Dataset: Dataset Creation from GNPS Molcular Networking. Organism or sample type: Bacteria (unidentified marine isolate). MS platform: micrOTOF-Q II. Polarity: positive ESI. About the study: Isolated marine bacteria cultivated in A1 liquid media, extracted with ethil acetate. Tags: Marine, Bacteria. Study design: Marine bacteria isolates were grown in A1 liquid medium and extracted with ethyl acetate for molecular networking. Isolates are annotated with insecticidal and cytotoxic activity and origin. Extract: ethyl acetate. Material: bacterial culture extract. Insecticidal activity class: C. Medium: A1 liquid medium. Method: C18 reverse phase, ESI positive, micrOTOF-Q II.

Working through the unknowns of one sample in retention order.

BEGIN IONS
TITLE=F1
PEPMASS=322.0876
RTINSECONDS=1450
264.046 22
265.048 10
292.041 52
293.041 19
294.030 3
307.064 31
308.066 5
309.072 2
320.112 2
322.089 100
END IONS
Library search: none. Candidate ion formulas, none certain: C10H16N3O9+, score 0.09.

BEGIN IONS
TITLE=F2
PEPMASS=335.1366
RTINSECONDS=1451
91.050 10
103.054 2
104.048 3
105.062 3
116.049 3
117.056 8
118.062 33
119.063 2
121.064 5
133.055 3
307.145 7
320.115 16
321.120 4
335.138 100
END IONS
C20H19N2O3+; most likely C20H18N2O3 as [M+H]+. No structure assigned. Estimated probability 0.84.
Peak assignments: 335.138 C20H19N2O3+ precursor; 307.145 C19H19N2O2+ (CO lost); 121.064 C8H9O+; 116.049 C8H6N+; 104.048 C7H6N+; 103.054 C8H7+; 91.050 C2H7N2O2+
Chance of each structure for C20H18N2O3 [M+H]+: 9% COc1ccc(C=c2[nH]c(=O)c(=Cc3ccccc3)nc2OC)cc1; 5% COc1ccc(C=c2[nH]c(=O)c(=Cc3ccccc3)n(C)c2=O)cc1; 86% not listed

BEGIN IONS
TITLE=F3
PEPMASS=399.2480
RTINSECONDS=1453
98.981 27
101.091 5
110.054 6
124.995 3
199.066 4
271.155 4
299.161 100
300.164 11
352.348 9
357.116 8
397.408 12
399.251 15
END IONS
Likely Tri(butoxyethyl)phosphate, CCCCOCCOP(=O)(OCCOCCCC)OCCOCCCC or a close isomer (C18H39O7P, [M+H]+). Estimated probability 0.90.
Peak assignments: 399.251 C18H40O7P+ precursor; 299.161 C12H28O6P+
Chance of each structure for C18H39O7P [M+H]+: 41% Tri(butoxyethyl)phosphate, CCCCOCCOP(=O)(OCCOCCCC)OCCOCCCC; 5% tris(1-propoxypropyl) phosphate, CCCOC(CC)OP(=O)(OC(CC)OCCC)OC(CC)OCCC; 54% not listed

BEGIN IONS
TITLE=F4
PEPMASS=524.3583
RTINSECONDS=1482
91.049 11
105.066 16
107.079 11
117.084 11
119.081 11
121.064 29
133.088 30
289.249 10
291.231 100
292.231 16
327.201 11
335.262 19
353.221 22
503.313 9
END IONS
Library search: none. Formula: undetermined. Fragments with one fitting formula: 107.079 C3H11N2O2+.

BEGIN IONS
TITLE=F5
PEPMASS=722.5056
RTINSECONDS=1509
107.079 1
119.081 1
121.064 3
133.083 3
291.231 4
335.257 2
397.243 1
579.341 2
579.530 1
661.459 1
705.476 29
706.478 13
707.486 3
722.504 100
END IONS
Tentative composition C37H72NO12+. Estimated probability 0.80.
Peak assignments: 722.504 C37H72NO12+ precursor; 705.476 C37H69O12+ (NH3 lost); 579.341 C28H51O12+; 397.243 C18H37O9+; 335.257 C21H35O3+; 291.231 C19H31O2+; 133.083 C6H13O3+; 121.064 C8H9O+

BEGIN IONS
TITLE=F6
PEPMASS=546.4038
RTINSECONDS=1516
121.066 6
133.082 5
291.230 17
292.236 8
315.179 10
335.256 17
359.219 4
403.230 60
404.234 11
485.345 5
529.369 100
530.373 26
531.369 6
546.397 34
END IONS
C29H56NO8+; most likely C29H52O8 as [M+NH4]+. No structure assigned. Estimated probability 0.88.
Peak assignments: 546.397 C29H56NO8+ precursor; 529.369 C29H53O8+ (NH3 lost); 485.345 C27H49O7+ (C2H7NO lost); 403.230 C20H35O8+; 315.179 C16H27O6+; 291.230 C19H31O2+; 121.066 C8H9O+
Chance of each structure for C29H52O8 [M+NH4]+: 8% CCCCCCC(C)(C)c1ccc(OCCOCCOCCOCCOCCOCCOCCO)cc1; 5% CCCCCCCCCc1ccc(OCCOCCOCCOCCOCCOCCOCCO)cc1; 87% not listed

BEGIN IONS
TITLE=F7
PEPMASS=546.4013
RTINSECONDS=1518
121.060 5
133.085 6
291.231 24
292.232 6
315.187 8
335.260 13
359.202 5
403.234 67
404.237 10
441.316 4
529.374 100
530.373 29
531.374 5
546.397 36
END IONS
C29H56NO8+; most likely C29H52O8 as [M+NH4]+. No structure assigned. Estimated probability 0.88.
Peak assignments: 546.397 C29H56NO8+ precursor; 529.374 C29H53O8+ (NH3 lost); 403.234 C20H35O8+; 359.202 C18H31O7+; 291.231 C19H31O2+
Chance of each structure for C29H52O8 [M+NH4]+: 8% CCCCCCC(C)(C)c1ccc(OCCOCCOCCOCCOCCOCCOCCO)cc1; 5% CCCCCCCCCc1ccc(OCCOCCOCCOCCOCCOCCOCCO)cc1; 87% not listed

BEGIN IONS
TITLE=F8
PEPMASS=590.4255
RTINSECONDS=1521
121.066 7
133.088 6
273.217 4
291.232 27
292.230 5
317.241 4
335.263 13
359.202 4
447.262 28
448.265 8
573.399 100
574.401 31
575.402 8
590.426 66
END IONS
Tentative composition C31H60NO9+. Estimated probability 0.57.
Peak assignments: 590.426 C31H60NO9+ precursor; 573.399 C31H57O9+ (NH3 lost); 447.262 C22H39O9+; 359.202 C18H31O7+; 291.232 C19H31O2+; 273.217 C19H29O+
Chance of each structure for C31H56O9 [M+NH4]+: 13% CCCCCCCCCc1ccc(OCCOCCOCCOCCOCCOCCOCCOCCO)cc1; 7% CCCCCCC(C)(C)c1ccc(OCCOCCOCCOCCOCCOCCOCCOCCO)cc1; 80% not listed

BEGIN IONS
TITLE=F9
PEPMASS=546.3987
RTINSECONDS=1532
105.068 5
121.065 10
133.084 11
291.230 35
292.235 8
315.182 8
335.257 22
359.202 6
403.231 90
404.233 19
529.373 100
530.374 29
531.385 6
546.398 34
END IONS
C29H56NO8+; most likely C29H52O8 as [M+NH4]+. No structure assigned. Likely class: Benzene and substituted derivatives. Estimated probability 0.89.
Peak assignments: 546.398 C29H56NO8+ precursor; 529.373 C29H53O8+ (NH3 lost); 403.231 C20H35O8+; 359.202 C18H31O7+; 315.182 C16H27O6+; 291.230 C19H31O2+; 121.065 C8H9O+; 105.068 C8H9+
Chance of each structure for C29H52O8 [M+NH4]+: 8% CCCCCCC(C)(C)c1ccc(OCCOCCOCCOCCOCCOCCOCCO)cc1; 5% CCCCCCCCCc1ccc(OCCOCCOCCOCCOCCOCCOCCO)cc1; 87% not listed

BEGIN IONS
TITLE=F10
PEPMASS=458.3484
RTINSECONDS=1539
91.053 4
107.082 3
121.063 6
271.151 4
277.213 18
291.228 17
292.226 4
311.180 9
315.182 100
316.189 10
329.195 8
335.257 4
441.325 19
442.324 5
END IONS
C25H48NO6+; most likely C25H44O6 as [M+NH4]+. No structure assigned. Estimated probability 0.85.
Peak assignments: 329.195 C17H29O6+; 315.182 C16H27O6+; 271.151 C14H23O5+; 121.063 C8H9O+
Chance of each structure for C25H44O6 [M+NH4]+: 25% CCCCCCC(C)(C)c1ccc(OCCOCCOCCOCCOCCO)cc1; 11% CCCCCCCCCc1ccc(OCCOCCOCCOCCOCCO)cc1; 4% CCCCCC(C)(CC)c1ccc(OCCOCCOCCOCCOCCO)cc1; 60% not listed

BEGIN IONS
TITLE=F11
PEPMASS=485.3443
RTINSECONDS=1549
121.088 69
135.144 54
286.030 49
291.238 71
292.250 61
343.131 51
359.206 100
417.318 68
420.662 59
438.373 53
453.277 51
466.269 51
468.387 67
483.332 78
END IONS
Tentative composition C27H49O7+. Another ion of the same compound would help confirm this. Some main peaks are unassigned, so the spectrum may be mixed.

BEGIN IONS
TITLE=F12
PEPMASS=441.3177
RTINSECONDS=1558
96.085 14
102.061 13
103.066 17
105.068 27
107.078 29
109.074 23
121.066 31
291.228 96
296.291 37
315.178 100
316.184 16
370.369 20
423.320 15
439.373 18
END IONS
Tentative composition C25H45O6+. Another ion of the same compound would help confirm this.

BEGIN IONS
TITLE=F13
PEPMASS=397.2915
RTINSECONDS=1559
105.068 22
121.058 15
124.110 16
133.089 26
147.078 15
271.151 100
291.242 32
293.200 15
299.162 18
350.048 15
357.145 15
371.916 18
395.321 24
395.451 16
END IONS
Tentative composition C23H41O5+. Another ion of the same compound would help confirm this.

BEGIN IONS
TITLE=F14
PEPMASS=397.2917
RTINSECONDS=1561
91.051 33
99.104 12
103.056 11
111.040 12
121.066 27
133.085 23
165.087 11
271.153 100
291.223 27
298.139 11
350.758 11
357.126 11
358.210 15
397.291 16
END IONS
Tentative composition C23H41O5+. Another ion of the same compound would help confirm this.

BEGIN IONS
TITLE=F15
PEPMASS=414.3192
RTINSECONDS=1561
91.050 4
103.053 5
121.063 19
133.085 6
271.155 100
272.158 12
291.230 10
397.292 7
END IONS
Tentatively CCCCCCC(C)(C)c1ccc(OCCOCCOCCOCCO)cc1 or a related isomer (C23H40O5, [M+NH4]+). Estimated probability 0.51.
Peak assignments: 397.292 C23H41O5+ (NH3 lost); 271.155 C14H23O5+; 121.063 C8H9O+; 103.053 C8H7+
Chance of each structure for C23H40O5 [M+NH4]+: 41% CCCCCCC(C)(C)c1ccc(OCCOCCOCCOCCO)cc1; 59% not listed
